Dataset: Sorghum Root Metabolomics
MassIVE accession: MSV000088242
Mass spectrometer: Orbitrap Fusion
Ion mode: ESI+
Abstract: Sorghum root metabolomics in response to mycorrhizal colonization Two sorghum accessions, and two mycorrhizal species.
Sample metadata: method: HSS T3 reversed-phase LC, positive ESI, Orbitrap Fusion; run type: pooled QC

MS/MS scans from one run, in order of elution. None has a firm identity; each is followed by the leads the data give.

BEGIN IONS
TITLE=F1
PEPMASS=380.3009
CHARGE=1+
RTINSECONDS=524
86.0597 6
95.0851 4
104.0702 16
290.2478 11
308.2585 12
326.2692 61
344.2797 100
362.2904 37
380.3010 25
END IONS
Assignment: Likely formula C19H41NO6 ([M+H]+, ion C19H42NO6+).

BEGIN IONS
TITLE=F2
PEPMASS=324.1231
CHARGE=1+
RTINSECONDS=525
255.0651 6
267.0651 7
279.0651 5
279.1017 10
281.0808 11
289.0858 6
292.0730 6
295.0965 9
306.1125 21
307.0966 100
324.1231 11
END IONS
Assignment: Ion formula C19H18NO4+; adduct and structure open.

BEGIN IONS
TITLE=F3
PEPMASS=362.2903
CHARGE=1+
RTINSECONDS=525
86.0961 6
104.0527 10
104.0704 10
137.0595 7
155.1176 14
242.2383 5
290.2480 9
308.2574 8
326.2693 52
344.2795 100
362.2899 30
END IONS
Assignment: Ion formula C19H40NO5+; adduct and structure open.

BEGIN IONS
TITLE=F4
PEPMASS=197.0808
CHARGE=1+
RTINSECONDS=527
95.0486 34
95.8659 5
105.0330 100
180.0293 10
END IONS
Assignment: Likely formula C10H12O4 ([M+H]+, ion C10H13O4+). Class: Benzene and substituted derivatives.
Fragment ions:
  95.0486 = C6H7O+
  105.0330 = C7H5O+ (C3H8O3 lost)
Ranked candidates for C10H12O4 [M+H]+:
  0.13 2,3-dihydroxypropyl benzoate, O=C(OCC(O)CO)c1ccccc1
  0.87 other

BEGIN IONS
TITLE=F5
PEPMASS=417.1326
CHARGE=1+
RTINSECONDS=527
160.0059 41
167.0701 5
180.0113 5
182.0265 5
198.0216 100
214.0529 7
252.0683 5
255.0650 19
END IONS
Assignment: Tentative formulas, best first: C17H25N2O8S+, score 0.75. Assuming C17H25N2O8S+: fragment formulas: 255.0650 C15H11O4+, 252.0683 C12H14NO3S+, 214.0529 C9H12NO3S+, 198.0216 C8H8NO3S+, 182.0265 C8H8NO2S+, 180.0113 C8H6NO2S+, 167.0701 C9H11O3+, 160.0059 C5H6NO3S+.

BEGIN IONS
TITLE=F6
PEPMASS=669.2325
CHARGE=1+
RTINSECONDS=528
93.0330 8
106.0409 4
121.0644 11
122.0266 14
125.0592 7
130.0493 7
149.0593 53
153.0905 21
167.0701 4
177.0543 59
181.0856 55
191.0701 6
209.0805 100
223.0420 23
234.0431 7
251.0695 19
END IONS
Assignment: Low-mass fragments fit 153.0905 C9H13O2+, 130.0493 C5H8NO3+, 125.0592 C7H9O2+, 121.0644 C8H9O+, 93.0330 C6H5O+.

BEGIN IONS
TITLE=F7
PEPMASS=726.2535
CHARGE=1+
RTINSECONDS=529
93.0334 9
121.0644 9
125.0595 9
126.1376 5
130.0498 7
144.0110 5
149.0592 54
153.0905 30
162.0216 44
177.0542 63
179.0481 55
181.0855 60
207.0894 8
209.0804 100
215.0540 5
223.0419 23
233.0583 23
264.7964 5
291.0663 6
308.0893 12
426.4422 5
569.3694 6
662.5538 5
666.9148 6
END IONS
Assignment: Ion formula probably C32H44N3O14S+. Class: Carboxylic acids and derivatives.
Fragment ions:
  93.0334 = C6H5O+
  121.0644 = C8H9O+
  125.0595 = C7H9O2+
  130.0498 = C5H8NO3+
  144.0110 = C5H6NO2S+
  149.0592 = C9H9O2+
  153.0905 = C9H13O2+
  162.0216 = C5H8NO3S+
  177.0542 = C10H9O3+
  181.0855 = C10H13O3+
  209.0804 = C11H13O4+
  215.0540 = C9H11O6+
  223.0419 = C11H11O3S+
  291.0663 = C6H15N2O11+
  308.0893 = C10H18N3O6S+
Ranked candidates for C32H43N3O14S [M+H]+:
  0.12 COc1cc(C(SCC(NC(=O)CCC(N)C(=O)O)C(=O)NCC(=O)O)C(CO)Oc2c(OC)cc(C=CCO)cc2OC)cc(OC)c1O (in silico)
  0.88 other

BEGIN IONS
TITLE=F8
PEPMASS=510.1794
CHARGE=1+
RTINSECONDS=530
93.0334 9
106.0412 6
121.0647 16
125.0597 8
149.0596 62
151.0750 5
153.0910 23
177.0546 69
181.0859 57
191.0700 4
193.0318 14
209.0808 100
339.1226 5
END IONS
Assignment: Low-mass fragments fit 153.0910 C9H13O2+, 151.0750 C9H11O2+, 125.0597 C7H9O2+, 121.0647 C8H9O+, 93.0334 C6H5O+. Tentative formulas, best first: C18H33NNaO14+, score 0.37.

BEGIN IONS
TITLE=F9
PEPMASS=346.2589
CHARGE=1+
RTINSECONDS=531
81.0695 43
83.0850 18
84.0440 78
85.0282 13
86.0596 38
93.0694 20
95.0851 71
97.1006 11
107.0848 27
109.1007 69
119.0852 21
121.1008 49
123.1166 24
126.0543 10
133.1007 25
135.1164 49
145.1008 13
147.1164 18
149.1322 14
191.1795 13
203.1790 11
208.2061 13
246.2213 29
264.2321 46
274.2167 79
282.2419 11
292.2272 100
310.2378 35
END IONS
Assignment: Likely formula C18H35NO5 ([M+H]+, ion C18H36NO5+).
Fragment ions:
  81.0695 = C6H9+
  83.0850 = C6H11+
  84.0440 = C4H6NO+
  85.0282 = C4H5O2+
  86.0596 = C4H8NO+
  93.0694 = C7H9+
  95.0851 = C7H11+
  97.1006 = C7H13+
  107.0848 = C8H11+
  109.1007 = C8H13+
  119.0852 = C9H11+
  121.1008 = C9H13+
  123.1166 = C9H15+
  126.0543 = C6H8NO2+
  133.1007 = C10H13+
  135.1164 = C10H15+
  145.1008 = C11H13+
  147.1164 = C11H15+
  149.1322 = C11H17+
  203.1790 = C15H23+
  208.2061 = C14H26N+
  246.2213 = C17H28N+
  264.2321 = C17H30NO+ (CH6O4 lost)
  282.2419 = C17H32NO2+ (CH2O2 + H2O lost)

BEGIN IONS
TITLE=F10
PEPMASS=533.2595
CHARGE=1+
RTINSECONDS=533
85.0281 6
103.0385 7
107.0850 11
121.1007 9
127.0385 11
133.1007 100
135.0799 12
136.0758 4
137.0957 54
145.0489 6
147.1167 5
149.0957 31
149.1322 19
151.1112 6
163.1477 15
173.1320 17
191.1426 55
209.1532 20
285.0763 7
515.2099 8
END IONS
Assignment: [M+H]+ of C25H40O12; a weak lead is CC1=CC(=O)CC(C)(C)C1C=CC(C)OC1OC(CO)C(O)C(O)C1OC1OC(CO)C(O)C(O)C1O or something close to it. Class: Fatty Acyls.
Fragment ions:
  85.0281 = C4H5O2+
  103.0385 = C4H7O3+
  107.0850 = C8H11+
  121.1007 = C9H13+
  127.0385 = C6H7O3+
  133.1007 = C10H13+
  135.0799 = C9H11O+
  137.0957 = C9H13O+
  145.0489 = C6H9O4+
  147.1167 = C11H15+
  149.0957 = C10H13O+
  149.1322 = C11H17+
  151.1112 = C10H15O+
  163.1477 = C12H19+
  173.1320 = C13H17+
  191.1426 = C13H19O+
  209.1532 = C13H21O2+
Ranked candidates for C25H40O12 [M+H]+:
  0.12 CC1=CC(=O)CC(C)(C)C1C=CC(C)OC1OC(CO)C(O)C(O)C1OC1OC(CO)C(O)C(O)C1O
  0.11 CC1=CC(=O)CC(C)(C)C1C=CC(C)OC1OC(COC2OC(CO)C(O)C(O)C2O)C(O)C(O)C1O
  0.77 other

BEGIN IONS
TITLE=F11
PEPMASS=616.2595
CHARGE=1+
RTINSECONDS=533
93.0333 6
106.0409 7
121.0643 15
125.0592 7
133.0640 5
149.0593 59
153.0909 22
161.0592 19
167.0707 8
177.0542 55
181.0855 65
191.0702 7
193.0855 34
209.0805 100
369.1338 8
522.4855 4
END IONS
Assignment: [M+NH4]+ of C28H38O14; a weak lead is COc1cc(C=CCO)cc(OC)c1OC(CO)C(O)c1cc(OC)c(OC2OC(CO)C(O)C(O)C2O)c(OC)c1 or something close to it. Class: Lignan glycosides.
Fragment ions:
  93.0333 = C6H5O+
  121.0643 = C8H9O+
  125.0592 = C7H9O2+
  133.0640 = C9H9O+
  149.0593 = C9H9O2+
  153.0909 = C9H13O2+
  161.0592 = C10H9O2+
  177.0542 = C10H9O3+
  181.0855 = C10H13O3+
  191.0702 = C11H11O3+
  193.0855 = C11H13O3+
  209.0805 = C11H13O4+
Ranked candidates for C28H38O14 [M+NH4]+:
  0.11 COc1cc(C=CCO)cc(OC)c1OC(CO)C(O)c1cc(OC)c(OC2OC(CO)C(O)C(O)C2O)c(OC)c1
  0.09 COc1cc(C(O)C(COC2OC(CO)C(O)C(O)C2O)Oc2c(OC)cc(C=CCO)cc2OC)cc(OC)c1O
  0.04 COc1cc(C(O)C(CO)Oc2c(OC)cc(C=CCOC3OC(CO)C(O)C(O)C3O)cc2OC)cc(OC)c1O
  0.03 COc1cc(C(O)C(COC2C(O)OC(CO)C(O)C2O)Oc2c(OC)cc(C=CCO)cc2OC)cc(OC)c1O
  0.73 other

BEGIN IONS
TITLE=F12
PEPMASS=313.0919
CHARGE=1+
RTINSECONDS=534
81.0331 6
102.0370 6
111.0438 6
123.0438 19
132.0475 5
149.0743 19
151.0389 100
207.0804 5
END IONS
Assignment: Ion formula probably C14H17O8+.
Fragment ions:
  81.0331 = C5H5O+
  111.0438 = C6H7O2+
  123.0438 = C7H7O2+
  151.0389 = C8H7O3+

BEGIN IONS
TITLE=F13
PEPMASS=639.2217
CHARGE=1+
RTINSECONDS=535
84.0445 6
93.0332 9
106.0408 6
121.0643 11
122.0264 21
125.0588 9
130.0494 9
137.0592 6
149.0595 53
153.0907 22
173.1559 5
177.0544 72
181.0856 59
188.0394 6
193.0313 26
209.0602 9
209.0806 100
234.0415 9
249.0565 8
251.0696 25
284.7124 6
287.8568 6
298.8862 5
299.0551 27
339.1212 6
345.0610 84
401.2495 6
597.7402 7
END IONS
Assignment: Ion formula probably C29H39N2O12S+.
Fragment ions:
  84.0445 = C4H6NO+
  93.0332 = C6H5O+
  121.0643 = C8H9O+
  122.0264 = C3H8NO2S+
  125.0588 = C7H9O2+
  130.0494 = C5H8NO3+
  137.0592 = C8H9O2+
  149.0595 = C9H9O2+
  153.0907 = C9H13O2+
  177.0544 = C10H9O3+
  181.0856 = C10H13O3+
  188.0394 = C3H10NO8+
  193.0313 = C10H9O2S+
  209.0806 = C11H13O4+
  401.2495 = C25H37O2S+

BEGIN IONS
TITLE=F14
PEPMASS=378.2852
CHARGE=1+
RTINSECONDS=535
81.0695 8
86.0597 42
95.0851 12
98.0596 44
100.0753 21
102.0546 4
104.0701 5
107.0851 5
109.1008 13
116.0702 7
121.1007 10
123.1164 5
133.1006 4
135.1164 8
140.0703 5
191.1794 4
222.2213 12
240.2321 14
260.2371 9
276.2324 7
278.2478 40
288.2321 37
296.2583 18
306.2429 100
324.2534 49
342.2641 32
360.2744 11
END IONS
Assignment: Likely formula C19H39NO6 ([M+H]+, ion C19H40NO6+).
Fragment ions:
  81.0695 = C6H9+
  86.0597 = C4H8NO+
  95.0851 = C7H11+
  98.0596 = C5H8NO+
  100.0753 = C5H10NO+
  102.0546 = C4H8NO2+
  104.0701 = C4H10NO2+
  107.0851 = C8H11+
  109.1008 = C8H13+
  116.0702 = C5H10NO2+
  121.1007 = C9H13+
  123.1164 = C9H15+
  133.1006 = C10H13+
  135.1164 = C10H15+
  140.0703 = C7H10NO2+
  191.1794 = C14H23+
  240.2321 = C15H30NO+
  260.2371 = C18H30N+
  278.2478 = C18H32NO+
  288.2321 = C19H30NO+ (H10O5 lost)
  296.2583 = C18H34NO2+ (CH6O4 lost)
Ranked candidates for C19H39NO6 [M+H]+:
  0.06 OCCCCC(O)CCCCCCCCC(O)C1NC(CO)C(O)C1O (in silico)
  0.04 OCCCC(O)CCCCCCCCCC(O)C1NC(CO)C(O)C1O (in silico)
  0.90 other

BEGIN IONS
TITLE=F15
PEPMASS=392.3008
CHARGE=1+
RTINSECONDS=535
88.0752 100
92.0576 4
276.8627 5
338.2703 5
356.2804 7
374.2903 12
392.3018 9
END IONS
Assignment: Likely formula C20H41NO6 ([M+H]+, ion C20H42NO6+).
Fragment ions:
  88.0752 = C4H10NO+
  392.3018 = C20H42NO6+ precursor
